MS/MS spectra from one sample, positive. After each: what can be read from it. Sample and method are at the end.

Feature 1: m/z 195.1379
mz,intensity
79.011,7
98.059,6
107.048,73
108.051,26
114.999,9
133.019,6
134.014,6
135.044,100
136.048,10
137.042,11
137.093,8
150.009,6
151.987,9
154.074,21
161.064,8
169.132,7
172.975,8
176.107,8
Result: Ion formula probably C12H19O2+. This spectrum alone may not be enough to confirm it. Much of the strong signal is not assigned to this ion. Retention time: 3.8 min.

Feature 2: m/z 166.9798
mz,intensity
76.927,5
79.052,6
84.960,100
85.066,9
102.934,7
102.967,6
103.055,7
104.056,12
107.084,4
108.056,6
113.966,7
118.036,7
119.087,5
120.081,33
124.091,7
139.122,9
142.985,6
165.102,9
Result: Formula: undetermined. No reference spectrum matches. Retention time: 2.8 min.

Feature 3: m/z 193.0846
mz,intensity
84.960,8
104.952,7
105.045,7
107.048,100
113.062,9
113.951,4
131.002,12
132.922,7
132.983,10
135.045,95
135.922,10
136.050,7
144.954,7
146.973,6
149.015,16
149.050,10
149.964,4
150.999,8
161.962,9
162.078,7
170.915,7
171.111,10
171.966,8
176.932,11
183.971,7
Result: Composition C11H13O3+; not identified further. A better scan would help confirm this. Retention time: 2.5 min.

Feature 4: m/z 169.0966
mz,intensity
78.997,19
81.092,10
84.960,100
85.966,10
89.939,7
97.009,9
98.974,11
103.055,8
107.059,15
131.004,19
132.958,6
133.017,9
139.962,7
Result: Ion formula probably C8H13N2O2+. A better scan would help confirm this. Much of the strong signal is not assigned to this ion. Retention time: 3.2 min.

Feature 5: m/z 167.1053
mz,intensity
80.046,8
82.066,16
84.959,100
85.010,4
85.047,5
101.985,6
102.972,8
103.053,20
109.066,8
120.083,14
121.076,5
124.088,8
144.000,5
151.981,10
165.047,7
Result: By mass alone: 121.076 C7H9N2+. Formula: undetermined. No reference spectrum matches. Retention time: 4.1 min.

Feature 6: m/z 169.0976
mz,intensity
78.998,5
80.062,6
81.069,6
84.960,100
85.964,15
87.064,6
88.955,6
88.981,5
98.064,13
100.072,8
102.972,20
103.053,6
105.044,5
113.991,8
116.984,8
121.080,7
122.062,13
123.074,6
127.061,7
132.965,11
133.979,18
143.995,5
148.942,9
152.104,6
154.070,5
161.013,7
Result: Ion formula probably C8H13N2O2+. Much of the strong signal is not assigned to this ion. Retention time: 3.6 min.

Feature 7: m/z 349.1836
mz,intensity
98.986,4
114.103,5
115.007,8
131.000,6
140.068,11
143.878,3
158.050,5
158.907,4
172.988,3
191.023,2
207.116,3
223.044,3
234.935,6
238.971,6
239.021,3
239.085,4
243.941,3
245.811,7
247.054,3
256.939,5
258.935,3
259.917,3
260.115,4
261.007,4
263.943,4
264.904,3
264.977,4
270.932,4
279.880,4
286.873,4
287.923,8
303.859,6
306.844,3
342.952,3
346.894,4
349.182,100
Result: Ion formula probably C18H23F2N4O+. A better scan would help confirm this. Retention time: 2.4 min.

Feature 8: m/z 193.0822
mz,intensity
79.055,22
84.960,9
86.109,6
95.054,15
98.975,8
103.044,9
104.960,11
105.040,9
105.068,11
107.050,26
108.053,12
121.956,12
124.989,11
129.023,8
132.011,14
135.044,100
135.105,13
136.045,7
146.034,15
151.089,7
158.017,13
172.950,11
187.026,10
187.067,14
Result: By mass alone: 79.055 C6H7+. Formula: undetermined. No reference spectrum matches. Retention time: 2.4 min.

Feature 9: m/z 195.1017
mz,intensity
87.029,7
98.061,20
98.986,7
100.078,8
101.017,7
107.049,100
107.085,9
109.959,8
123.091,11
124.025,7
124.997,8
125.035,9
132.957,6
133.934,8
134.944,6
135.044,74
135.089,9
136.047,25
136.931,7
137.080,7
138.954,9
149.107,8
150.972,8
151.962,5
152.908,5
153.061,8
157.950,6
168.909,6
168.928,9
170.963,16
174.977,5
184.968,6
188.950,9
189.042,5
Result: C11H15O3+; most likely C11H14O3 as [M+H]+. No structure assigned. Retention time: 3.0 min.
Annotated peaks: m/z 135.044 C8H7O2+ (loss of C3H8O) | m/z 107.085 C8H11+ (loss of C3H4O3) | m/z 107.049 C7H7O+ (loss of C4H8O2)

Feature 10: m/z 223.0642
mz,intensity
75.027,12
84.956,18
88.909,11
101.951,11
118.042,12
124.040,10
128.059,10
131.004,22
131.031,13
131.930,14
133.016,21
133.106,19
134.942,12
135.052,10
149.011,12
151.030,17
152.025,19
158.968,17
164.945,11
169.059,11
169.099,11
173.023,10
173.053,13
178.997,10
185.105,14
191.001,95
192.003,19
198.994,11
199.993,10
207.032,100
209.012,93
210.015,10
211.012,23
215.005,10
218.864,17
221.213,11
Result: Ion formula probably C9H19S3+. A better scan would help confirm this. Much of the strong signal is not assigned to this ion. Retention time: 4.5 min.

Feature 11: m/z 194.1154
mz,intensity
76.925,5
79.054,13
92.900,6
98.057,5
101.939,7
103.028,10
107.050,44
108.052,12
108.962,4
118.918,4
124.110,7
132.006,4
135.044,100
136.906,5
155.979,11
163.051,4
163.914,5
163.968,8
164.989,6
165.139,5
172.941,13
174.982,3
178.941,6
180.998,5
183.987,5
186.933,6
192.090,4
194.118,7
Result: Formula: undetermined. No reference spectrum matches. Retention time: 3.2 min.

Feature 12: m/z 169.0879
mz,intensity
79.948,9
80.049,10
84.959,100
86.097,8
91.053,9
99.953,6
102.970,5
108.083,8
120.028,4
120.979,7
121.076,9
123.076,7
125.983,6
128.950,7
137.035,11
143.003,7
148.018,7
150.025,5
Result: Formula: undetermined. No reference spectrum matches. Retention time: 2.5 min.

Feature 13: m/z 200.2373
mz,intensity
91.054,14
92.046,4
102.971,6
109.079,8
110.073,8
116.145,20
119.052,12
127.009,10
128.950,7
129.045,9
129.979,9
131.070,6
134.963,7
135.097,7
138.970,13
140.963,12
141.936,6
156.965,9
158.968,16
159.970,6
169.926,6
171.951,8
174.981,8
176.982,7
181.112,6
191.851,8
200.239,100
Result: Formula: undetermined. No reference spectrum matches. Retention time: 3.8 min.

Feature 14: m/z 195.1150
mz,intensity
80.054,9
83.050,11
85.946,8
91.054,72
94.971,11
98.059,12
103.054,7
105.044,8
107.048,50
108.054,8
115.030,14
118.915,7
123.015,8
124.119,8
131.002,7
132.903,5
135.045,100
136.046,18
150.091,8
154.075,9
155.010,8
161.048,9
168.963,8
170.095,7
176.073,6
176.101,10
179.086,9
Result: By mass alone: 103.054 C8H7+, 91.054 C7H7+, 83.050 C5H7O+. Commonly read as 91.054 (benzyl or tropylium), though other structures fit. Formula: undetermined. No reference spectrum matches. Retention time: 2.6 min.

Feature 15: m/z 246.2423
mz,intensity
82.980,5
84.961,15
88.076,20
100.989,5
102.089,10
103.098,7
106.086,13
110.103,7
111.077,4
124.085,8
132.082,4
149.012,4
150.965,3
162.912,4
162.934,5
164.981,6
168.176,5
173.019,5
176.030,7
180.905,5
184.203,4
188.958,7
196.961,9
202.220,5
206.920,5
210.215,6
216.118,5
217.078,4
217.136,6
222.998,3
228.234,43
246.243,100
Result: Ion formula probably C14H32NO2+. Retention time: 3.6 min.

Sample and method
Acquired on: maXis
Method: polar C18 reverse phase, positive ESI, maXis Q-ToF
Run type: blank
Data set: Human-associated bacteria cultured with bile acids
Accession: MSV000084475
